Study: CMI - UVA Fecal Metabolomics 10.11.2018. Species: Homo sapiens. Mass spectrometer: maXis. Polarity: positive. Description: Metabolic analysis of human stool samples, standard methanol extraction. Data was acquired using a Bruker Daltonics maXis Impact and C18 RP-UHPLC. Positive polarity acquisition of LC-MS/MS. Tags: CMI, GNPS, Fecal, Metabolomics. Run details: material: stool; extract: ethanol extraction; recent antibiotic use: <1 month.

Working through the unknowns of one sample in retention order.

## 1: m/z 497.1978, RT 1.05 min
96.0433 13 | 124.0412 7 | 126.0567 26 C6H8NO2+ |
138.0545 100 C7H8NO2+ | 140.9169 6 | 144.0661 22 C6H10NO3+ |
167.0445 8 C7H7N2O3+ | 168.0648 40 | 169.0684 7 |
186.0784 15 C11H10N2O+• | 204.0878 70 C8H14NO5+ | 205.0892 15 |
276.1039 11 | 276.1871 7 | 293.9401 7 |
337.1071 12 | 353.0917 7 | 358.9475 7
Assignment: C19H33N2O13+; most likely C19H32N2O13 as [M+H]+. No structure assigned. A better scan would help confirm this. Estimated probability 0.86.
Ranked candidates for C19H32N2O13 [M+H]+: 19% (NAG)(NAM)-None, CC(=O)NC1C(OC2C(CO)OC(O)C(NC(C)=O)C2OC(C)C(=O)O)OC(CO)C(O)C1O; 16% beta-MurNAc-(1->4)-GlcpNAc, CC(=O)NC1C(O)OC(CO)C(OC2OC(CO)C(O)C(OC(C)C(=O)O)C2NC(C)=O)C1O; 3% CC(=O)NC(C=O)C(OC(=O)C(C)OC1C(O)C(CO)OC(O)C1NC(C)=O)C(O)C(O)CO; 62% not listed

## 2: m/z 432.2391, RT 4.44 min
91.0523 10 | 93.0687 6 | 105.0690 6 |
119.0854 100 C9H11+ | 120.0895 10 | 135.0807 41 C9H11O+ |
144.0679 6 | 151.1416 6 | 159.0349 6 |
161.1329 6 C12H17+ | 168.0834 7 | 177.0917 7 C11H13O2+ |
211.1271 6 | 218.1026 6 C9H16NO5+ | 281.1548 10 C19H21O2+ |
296.1373 9 | 414.3216 6 | 415.2107 15 C24H31O6+ (NH3 lost)
Assignment: Ion formula probably C24H34NO6+. Estimated probability 0.83.

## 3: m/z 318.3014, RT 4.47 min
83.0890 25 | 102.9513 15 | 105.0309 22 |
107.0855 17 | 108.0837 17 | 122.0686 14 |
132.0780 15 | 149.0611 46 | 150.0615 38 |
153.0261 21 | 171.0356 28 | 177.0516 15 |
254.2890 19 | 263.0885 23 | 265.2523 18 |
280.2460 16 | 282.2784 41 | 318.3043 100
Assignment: Ion formula probably C18H40NO3+. Some main peaks are unassigned, so the spectrum may be mixed.

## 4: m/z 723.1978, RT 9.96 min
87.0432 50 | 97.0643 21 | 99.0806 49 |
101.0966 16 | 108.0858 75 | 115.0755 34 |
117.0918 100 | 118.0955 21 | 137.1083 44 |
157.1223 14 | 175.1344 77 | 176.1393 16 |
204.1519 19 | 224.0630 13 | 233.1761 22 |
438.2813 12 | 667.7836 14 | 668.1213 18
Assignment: By mass alone: 137.1083 C8H13N2+, 87.0432 C4H7O2+.
